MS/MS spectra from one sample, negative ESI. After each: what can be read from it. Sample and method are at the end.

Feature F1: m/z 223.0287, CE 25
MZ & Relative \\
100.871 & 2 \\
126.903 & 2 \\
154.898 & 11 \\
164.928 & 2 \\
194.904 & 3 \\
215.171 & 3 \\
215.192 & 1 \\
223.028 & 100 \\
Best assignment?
Reads as inorganic or metal-containing ion. Estimated probability 0.65. It comes off at 1.1 min.

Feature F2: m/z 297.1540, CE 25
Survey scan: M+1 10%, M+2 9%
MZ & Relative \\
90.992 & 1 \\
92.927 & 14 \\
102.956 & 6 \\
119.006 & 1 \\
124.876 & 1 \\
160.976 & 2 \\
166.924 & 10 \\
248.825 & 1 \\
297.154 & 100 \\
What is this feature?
Reads as inorganic or metal-containing ion. Estimated probability 0.80. It comes off at 1.1 min.

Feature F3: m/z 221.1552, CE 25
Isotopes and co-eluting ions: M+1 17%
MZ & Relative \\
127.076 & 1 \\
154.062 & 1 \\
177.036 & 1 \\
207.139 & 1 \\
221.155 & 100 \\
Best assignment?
Best ion formula, uncertain: C14H21O2-. This scan alone may not settle the call. Estimated probability 0.86. It comes off at 1.1 min.
Peak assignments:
221.155: precursor
207.139: C13H19O2- (loss of CH2)
127.076: C7H11O2- (loss of C7H10)

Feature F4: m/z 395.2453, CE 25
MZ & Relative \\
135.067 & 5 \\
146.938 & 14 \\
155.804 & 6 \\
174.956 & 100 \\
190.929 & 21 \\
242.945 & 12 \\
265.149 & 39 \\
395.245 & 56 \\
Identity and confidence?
Best ion formula, uncertain: C22H35O6-. Some main peaks are unassigned, so the spectrum may be mixed. The spectrum may be mixed. It comes off at 1.1 min.

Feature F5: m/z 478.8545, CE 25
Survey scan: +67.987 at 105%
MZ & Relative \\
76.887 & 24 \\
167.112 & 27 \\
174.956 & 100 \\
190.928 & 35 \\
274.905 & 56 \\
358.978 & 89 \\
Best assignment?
Reads as inorganic or metal-containing ion. Estimated probability 0.65. It comes off at 1.1 min.

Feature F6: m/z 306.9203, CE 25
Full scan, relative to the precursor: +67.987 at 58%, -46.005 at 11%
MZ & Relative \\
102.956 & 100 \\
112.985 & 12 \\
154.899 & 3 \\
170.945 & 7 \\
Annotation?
Reads as inorganic or metal-containing ion. Estimated probability 0.80. It comes off at 1.0 min.

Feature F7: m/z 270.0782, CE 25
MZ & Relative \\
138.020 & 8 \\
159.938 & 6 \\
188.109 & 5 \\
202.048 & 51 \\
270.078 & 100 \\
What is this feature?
C15H12NO4-; most likely C15H13NO4 as [M-H]-. No structure assigned. It comes off at 1.0 min.

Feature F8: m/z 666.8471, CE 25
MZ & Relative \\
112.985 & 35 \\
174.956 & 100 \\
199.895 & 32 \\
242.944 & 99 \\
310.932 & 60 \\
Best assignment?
Reads as inorganic or metal-containing ion. Estimated probability 0.65. The spectrum may be mixed. It comes off at 1.1 min.

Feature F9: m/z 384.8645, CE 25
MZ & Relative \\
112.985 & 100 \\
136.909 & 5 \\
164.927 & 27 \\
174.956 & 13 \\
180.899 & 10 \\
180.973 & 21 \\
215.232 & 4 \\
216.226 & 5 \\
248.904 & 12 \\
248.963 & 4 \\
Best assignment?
Reads as inorganic or metal-containing ion. Estimated probability 0.80. The spectrum may be mixed. It comes off at 1.1 min.

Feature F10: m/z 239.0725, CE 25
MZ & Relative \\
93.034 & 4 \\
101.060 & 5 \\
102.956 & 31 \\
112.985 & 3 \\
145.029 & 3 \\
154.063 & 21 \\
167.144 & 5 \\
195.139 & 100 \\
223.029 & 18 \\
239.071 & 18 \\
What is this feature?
Best ion formula, uncertain: C15H11O3-. Some main peaks are unassigned, so the spectrum may be mixed. The spectrum may be mixed. It comes off at 1.1 min.

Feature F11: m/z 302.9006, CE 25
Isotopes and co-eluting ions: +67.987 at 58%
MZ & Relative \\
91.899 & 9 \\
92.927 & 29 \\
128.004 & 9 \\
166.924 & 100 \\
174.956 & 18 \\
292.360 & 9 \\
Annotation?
Reads as inorganic or metal-containing ion. Estimated probability 0.80. It comes off at 1.1 min.

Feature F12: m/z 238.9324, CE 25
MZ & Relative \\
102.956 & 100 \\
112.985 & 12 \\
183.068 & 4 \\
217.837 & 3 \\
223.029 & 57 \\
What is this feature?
Likely salt cluster ion: C3H3O6ClNa3-. Estimated probability 0.93. The spectrum may be mixed. It comes off at 1.0 min.

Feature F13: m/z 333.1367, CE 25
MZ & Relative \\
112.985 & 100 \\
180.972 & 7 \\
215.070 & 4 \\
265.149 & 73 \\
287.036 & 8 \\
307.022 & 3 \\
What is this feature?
Best ion formula, uncertain: C13H26NaO6S-. This ion alone may not settle the call. The spectrum may be mixed. It comes off at 1.1 min.

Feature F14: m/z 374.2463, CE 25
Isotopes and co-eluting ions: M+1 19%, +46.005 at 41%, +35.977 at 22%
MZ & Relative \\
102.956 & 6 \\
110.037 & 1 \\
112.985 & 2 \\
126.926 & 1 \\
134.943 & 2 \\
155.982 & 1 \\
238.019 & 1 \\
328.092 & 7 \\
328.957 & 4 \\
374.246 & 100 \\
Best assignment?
Best ion formula, uncertain: C21H32N3O3-. This ion alone may not settle the call. It comes off at 1.1 min.

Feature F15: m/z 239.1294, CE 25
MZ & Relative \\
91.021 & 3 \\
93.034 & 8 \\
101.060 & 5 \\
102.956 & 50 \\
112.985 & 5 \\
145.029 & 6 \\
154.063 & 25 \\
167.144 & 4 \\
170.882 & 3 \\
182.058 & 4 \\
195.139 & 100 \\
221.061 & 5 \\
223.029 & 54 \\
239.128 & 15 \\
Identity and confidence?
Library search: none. Formula: undetermined. Losses from the precursor: CO2 to 195.139. The spectrum may be mixed. It comes off at 1.1 min.

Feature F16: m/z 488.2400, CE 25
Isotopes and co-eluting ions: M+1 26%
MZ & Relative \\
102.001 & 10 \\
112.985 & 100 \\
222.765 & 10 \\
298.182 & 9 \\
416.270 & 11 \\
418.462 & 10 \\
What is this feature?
Best ion formula, uncertain: C23H35N3NaO7-. This ion alone may not settle the call. It comes off at 1.0 min.

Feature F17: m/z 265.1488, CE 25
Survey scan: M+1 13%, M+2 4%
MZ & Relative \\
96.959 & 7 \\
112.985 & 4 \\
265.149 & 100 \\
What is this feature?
Best ion formula, uncertain: C12H25O4S-. This scan alone may not settle the call. It comes off at 1.1 min.

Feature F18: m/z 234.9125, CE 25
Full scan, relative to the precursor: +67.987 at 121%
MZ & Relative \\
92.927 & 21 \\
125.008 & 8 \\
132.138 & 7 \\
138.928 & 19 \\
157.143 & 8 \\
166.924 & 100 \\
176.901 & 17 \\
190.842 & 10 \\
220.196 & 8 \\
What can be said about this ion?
Reads as inorganic or metal-containing ion. Estimated probability 0.80. It comes off at 1.1 min.

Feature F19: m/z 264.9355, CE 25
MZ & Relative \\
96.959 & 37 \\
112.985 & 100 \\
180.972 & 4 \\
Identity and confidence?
Likely salt cluster ion: C4H4O8Na2K-. This scan alone may not settle the call. Estimated probability 0.94. The spectrum may be mixed. It comes off at 1.0 min.

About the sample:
Organism or sample type: Homo sapiens
Instrument: ABI Sciex 6600 TripleTOF
Study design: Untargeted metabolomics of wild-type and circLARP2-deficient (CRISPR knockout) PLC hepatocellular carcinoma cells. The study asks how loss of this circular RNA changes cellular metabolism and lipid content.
Preparation in this study: Cells washed with PBS, extracted with cold methanol/acetonitrile (1:1), dried, redissolved in acetonitrile/water; HILIC (BEH Amide) with ammonium acetate/hydroxide and acetonitrile gradient; AB Sciex 6600 TripleTOF, positive and negative modes.
Sample: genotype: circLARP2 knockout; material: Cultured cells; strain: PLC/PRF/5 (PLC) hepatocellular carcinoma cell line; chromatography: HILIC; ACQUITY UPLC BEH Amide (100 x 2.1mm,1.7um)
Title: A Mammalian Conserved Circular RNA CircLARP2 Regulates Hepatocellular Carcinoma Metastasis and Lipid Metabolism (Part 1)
